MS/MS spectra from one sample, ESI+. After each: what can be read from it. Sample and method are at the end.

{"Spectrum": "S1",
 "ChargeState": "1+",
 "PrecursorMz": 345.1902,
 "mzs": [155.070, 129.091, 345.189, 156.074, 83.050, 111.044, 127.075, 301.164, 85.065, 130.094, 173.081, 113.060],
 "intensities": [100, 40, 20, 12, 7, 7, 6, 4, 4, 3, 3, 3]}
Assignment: Formula candidates: C17H29O7+ (76% of fragment height). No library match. RT 344 s.

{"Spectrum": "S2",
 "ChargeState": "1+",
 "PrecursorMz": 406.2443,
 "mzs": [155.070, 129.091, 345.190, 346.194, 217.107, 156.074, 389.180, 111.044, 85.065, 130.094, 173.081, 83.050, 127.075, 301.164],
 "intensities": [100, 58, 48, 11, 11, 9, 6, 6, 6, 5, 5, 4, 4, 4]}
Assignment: Formula candidates: C19H36NO8+ (77% of fragment height). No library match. RT 344 s.

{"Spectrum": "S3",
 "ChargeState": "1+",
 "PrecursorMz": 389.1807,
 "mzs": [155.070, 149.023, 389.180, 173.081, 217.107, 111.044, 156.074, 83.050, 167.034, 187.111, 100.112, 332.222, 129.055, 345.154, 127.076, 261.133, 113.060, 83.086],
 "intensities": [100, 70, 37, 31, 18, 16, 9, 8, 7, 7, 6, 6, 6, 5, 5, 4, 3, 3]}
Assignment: [M+H]+ of C18H28O9; best candidate, uncertain: 1,4,7,14,17-pentaoxacyclotricosane-8,13,18,23-tetrone, O=C1CCCCC(=O)OCCOC(=O)CCCCC(=O)OCCOCCO1. (p = 0.65). RT 346 s.
Annotated peaks: 389.180 C18H29O9+ (precursor); 345.154 C16H25O8+ loss of C2H4O; 217.107 C10H17O5+ loss of C8H12O4; 187.111 C13H15O+; 167.034 C8H7O4+; 149.023 C8H5O3+; 129.055 C6H9O3+; 127.076 C7H11O2+; 111.044 C6H7O2+; 83.050 C5H7O+
Candidates for C18H28O9 [M+H]+, with the chance of each: 1,4,7,14,17-pentaoxacyclotricosane-8,13,18,23-tetrone, O=C1CCCCC(=O)OCCOC(=O)CCCCC(=O)OCCOCCO1, p=0.65; something else, p=0.35

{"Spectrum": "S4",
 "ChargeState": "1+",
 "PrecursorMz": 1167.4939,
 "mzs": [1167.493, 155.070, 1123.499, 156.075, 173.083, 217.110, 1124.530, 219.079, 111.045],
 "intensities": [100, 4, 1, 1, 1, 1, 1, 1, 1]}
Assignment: Precursor loses CO2 to 1123.499. Fragments with one fitting formula: 111.045 C6H7O2+. Formula: undetermined. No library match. RT 348 s.

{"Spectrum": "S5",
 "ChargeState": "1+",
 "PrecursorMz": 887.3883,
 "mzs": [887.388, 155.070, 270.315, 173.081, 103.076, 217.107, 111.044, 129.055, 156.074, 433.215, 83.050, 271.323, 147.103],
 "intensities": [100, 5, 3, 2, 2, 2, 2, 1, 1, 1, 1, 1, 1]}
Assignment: Ion C40H64NaO20+, likely [M+Na]+ of C40H64O20; structure open. Another ion of the same compound would help confirm this. (p = 0.85). RT 350 s.
Annotated peaks: 887.388 C40H64NaO20+ (precursor); 147.103 C7H15O3+; 129.055 C6H9O3+; 111.044 C6H7O2+; 103.076 C5H11O2+; 83.050 C5H7O+

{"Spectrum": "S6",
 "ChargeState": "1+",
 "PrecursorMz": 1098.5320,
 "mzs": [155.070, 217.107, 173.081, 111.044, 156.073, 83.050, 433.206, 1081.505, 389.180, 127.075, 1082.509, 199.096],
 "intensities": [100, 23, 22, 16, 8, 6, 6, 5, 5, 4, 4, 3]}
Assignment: Ion C50H84NO25+, likely [M+NH4]+ of C50H80O25; structure open. (p = 0.75). RT 352 s.
Annotated peaks: 1081.505 C50H81O25+ loss of NH3; 433.206 C20H33O10+; 389.180 C18H29O9+; 217.107 C10H17O5+; 127.075 C7H11O2+; 111.044 C6H7O2+; 83.050 C5H7O+

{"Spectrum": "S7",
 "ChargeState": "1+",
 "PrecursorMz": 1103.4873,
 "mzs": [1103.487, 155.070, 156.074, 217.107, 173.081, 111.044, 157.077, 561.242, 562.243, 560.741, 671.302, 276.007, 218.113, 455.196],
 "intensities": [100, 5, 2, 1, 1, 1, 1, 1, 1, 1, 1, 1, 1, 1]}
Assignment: Ion formula probably C52H79O25+. This scan alone may not settle the call. (p = 0.73). RT 352 s.
Annotated peaks: 1103.487 C52H79O25+ (precursor); 455.196 C22H31O10+; 217.107 C10H17O5+; 111.044 C6H7O2+
Candidates for C52H78O25 [M+H]+, with the chance of each: COCC1OC(OC2C(COCc3ccccc3)OC(C)C(OC)C2OC)C(OC)C(OC)C1OC1OC(CO)C(OC2OC(CO)C(OC3OC4COC(c5ccccc5)OC4C(O)C3O)C(O)C2O)C(OC)C1OC, p=0.11; something else, p=0.89

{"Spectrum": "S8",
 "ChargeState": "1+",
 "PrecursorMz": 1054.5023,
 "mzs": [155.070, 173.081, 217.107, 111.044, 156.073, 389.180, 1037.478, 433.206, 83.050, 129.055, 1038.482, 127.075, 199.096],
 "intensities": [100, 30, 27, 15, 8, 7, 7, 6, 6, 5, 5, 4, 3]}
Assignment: Ion formula probably C48H80NO24+. (p = 0.69). RT 354 s.
Annotated peaks: 1038.482 C47H76NO24+ loss of CH4; 1037.478 C48H77O24+ loss of NH3; 389.180 C18H29O9+; 217.107 C10H17O5+; 129.055 C6H9O3+; 111.044 C6H7O2+; 83.050 C5H7O+

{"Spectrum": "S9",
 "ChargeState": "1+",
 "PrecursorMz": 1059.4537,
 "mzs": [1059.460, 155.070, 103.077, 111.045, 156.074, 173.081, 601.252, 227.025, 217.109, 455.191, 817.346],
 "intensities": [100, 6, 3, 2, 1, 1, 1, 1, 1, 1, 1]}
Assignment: Ion formula probably C48H76NaO24+. Another ion of the same compound would help confirm this. (p = 0.73). RT 354 s.
Annotated peaks: 1059.460 C48H76NaO24+ (precursor); 217.109 C10H17O5+; 111.045 C6H7O2+; 103.077 C5H11O2+

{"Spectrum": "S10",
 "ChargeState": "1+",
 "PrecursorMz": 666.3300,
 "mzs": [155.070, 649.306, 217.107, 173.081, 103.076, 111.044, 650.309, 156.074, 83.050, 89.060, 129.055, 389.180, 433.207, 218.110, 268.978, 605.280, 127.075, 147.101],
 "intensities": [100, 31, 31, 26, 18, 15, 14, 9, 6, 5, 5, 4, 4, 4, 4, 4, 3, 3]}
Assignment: Ion formula probably C30H52NO15+. This scan alone may not settle the call. (p = 0.67). RT 355 s.
Annotated peaks: 649.306 C30H49O15+ loss of NH3; 605.280 C28H45O14+ loss of C2H7NO; 433.207 C20H33O10+; 389.180 C18H29O9+; 268.978 C6H5O12+; 217.107 C10H17O5+; 129.055 C6H9O3+; 111.044 C6H7O2+; 103.076 C5H11O2+; 89.060 C4H9O2+; 83.050 C5H7O+
Candidates for C30H48O15 [M+NH4]+, with the chance of each: O=C1CCCCC(=O)OCCOCCOC(=O)CCCCC(=O)OCCOCCOC(=O)CCCCC(=O)OCCOCCO1 (in silico), p=0.13; something else, p=0.87

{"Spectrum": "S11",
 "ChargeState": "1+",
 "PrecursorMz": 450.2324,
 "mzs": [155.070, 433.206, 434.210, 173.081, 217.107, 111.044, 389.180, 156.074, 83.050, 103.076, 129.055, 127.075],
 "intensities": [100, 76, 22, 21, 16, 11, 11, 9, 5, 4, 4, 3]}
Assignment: Likely 1,4,7,14,17,20-hexaoxacyclohexacosane-8,13,21,26-tetrone, O=C1CCCCC(=O)OCCOCCOC(=O)CCCCC(=O)OCCOCCO1 (C20H32O10, [M+NH4]+). Likely class: Carboxylic acids and derivatives. (p = 0.74). RT 355 s.
Annotated peaks: 433.206 C20H33O10+ loss of NH3; 389.180 C18H29O9+ loss of C2H7NO; 217.107 C10H17O5+; 111.044 C6H7O2+; 83.050 C5H7O+
Candidates for C20H32O10 [M+NH4]+, with the chance of each: 1,4,7,14,17,20-hexaoxacyclohexacosane-8,13,21,26-tetrone, O=C1CCCCC(=O)OCCOCCOC(=O)CCCCC(=O)OCCOCCO1, p=0.74; something else, p=0.26

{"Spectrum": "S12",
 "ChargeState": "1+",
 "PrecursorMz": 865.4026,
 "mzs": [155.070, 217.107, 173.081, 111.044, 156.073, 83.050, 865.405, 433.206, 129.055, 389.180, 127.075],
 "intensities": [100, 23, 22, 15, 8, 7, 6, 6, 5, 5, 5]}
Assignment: Ion formula probably C40H65O20+. (p = 0.81). RT 357 s.
Annotated peaks: 865.405 C40H65O20+ (precursor); 433.206 C20H33O10+; 389.180 C18H29O9+; 217.107 C10H17O5+; 129.055 C6H9O3+; 127.075 C7H11O2+; 111.044 C6H7O2+; 83.050 C5H7O+

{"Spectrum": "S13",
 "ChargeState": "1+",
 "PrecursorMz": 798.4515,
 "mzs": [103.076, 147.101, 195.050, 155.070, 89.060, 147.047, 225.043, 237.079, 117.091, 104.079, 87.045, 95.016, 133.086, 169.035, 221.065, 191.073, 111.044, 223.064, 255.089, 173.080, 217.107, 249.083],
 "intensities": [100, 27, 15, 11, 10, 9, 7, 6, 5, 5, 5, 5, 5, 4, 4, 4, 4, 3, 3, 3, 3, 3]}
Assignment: Fragments with one fitting formula: 89.060 C4H9O2+, 87.045 C4H7O2+. Formula: undetermined. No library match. RT 358 s.

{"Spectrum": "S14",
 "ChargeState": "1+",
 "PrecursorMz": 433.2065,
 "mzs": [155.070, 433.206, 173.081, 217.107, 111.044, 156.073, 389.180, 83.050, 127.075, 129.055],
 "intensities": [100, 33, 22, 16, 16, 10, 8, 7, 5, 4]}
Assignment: [M+H]+ of C20H32O10; best candidate, uncertain: 1,4,7,14,17,20-hexaoxacyclohexacosane-8,13,21,26-tetrone, O=C1CCCCC(=O)OCCOCCOC(=O)CCCCC(=O)OCCOCCO1. Likely class: Carboxylic acids and derivatives. (p = 0.67). RT 358 s.
Annotated peaks: 433.206 C20H33O10+ (precursor); 389.180 C18H29O9+ loss of C2H4O; 217.107 C10H17O5+; 127.075 C7H11O2+; 111.044 C6H7O2+; 83.050 C5H7O+
Candidates for C20H32O10 [M+H]+, with the chance of each: 1,4,7,14,17,20-hexaoxacyclohexacosane-8,13,21,26-tetrone, O=C1CCCCC(=O)OCCOCCOC(=O)CCCCC(=O)OCCOCCO1, p=0.67; something else, p=0.33

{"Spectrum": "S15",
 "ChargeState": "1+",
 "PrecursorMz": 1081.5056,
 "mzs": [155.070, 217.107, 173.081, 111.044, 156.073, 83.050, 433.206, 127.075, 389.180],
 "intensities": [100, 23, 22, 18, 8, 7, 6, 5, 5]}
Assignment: Ion formula probably C50H81O25+. (p = 0.56). RT 358 s.
Annotated peaks: 433.206 C20H33O10+; 389.180 C18H29O9+; 217.107 C10H17O5+; 127.075 C7H11O2+; 111.044 C6H7O2+; 83.050 C5H7O+

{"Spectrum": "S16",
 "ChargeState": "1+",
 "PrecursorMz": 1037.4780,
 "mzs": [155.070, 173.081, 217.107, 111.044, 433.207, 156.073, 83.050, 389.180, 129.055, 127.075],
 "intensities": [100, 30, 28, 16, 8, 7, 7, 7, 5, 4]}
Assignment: Ion formula probably C48H77O24+. (p = 0.85). RT 359 s.
Annotated peaks: 433.207 C20H33O10+; 389.180 C18H29O9+; 217.107 C10H17O5+; 129.055 C6H9O3+; 111.044 C6H7O2+; 83.050 C5H7O+

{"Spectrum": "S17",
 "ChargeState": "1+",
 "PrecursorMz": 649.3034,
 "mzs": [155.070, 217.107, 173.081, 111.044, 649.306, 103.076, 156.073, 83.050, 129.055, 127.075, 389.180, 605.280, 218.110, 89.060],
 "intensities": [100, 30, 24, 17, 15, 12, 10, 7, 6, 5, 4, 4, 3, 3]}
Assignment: Ion formula probably C30H49O15+. (p = 0.66). RT 361 s.
Annotated peaks: 649.306 C30H49O15+ (precursor); 389.180 C18H29O9+; 217.107 C10H17O5+; 129.055 C6H9O3+; 127.075 C7H11O2+; 111.044 C6H7O2+; 103.076 C5H11O2+; 83.050 C5H7O+
Candidates for C30H48O15 [M+H]+, with the chance of each: O=C1CCCCC(=O)OCCOCCOC(=O)CCCCC(=O)OCCOCCOC(=O)CCCCC(=O)OCCOCCO1 (in silico), p=0.22; something else, p=0.78

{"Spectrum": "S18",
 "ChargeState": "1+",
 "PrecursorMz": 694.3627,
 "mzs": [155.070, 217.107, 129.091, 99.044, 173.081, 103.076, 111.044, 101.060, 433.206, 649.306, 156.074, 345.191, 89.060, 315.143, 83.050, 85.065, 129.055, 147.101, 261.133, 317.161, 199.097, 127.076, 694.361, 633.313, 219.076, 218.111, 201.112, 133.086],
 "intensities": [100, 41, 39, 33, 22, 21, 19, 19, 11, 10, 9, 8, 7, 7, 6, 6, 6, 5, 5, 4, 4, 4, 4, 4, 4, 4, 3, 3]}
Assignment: Fragments with one fitting formula: 89.060 C4H9O2+. Formula candidates: C39H52NO10+ (96% of fragment height). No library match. RT 362 s.

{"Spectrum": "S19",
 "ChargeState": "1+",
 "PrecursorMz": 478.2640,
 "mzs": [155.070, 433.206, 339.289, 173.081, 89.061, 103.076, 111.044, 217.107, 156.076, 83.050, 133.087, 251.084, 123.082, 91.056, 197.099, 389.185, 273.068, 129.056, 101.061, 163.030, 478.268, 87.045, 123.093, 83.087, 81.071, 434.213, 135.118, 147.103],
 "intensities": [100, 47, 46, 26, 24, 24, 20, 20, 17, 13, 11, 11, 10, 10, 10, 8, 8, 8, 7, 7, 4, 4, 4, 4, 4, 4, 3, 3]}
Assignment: Precursor loses C2H7N to 433.206. Fragments with one fitting formula: 123.082 C8H11O+, 101.061 C5H9O2+, 91.056 C7H7+, 89.061 C4H9O2+. Formula: undetermined. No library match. RT 362 s.

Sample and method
Source: Homo sapiens
Acquired on: Q Exactive
Preparation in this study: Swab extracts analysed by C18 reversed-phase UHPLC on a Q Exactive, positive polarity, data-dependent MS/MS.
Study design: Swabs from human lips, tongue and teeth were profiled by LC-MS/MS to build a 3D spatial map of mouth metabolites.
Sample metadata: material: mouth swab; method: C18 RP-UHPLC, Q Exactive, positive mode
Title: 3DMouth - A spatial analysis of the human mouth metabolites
Keywords: Human, Swab, Mouth, Teeth
MassIVE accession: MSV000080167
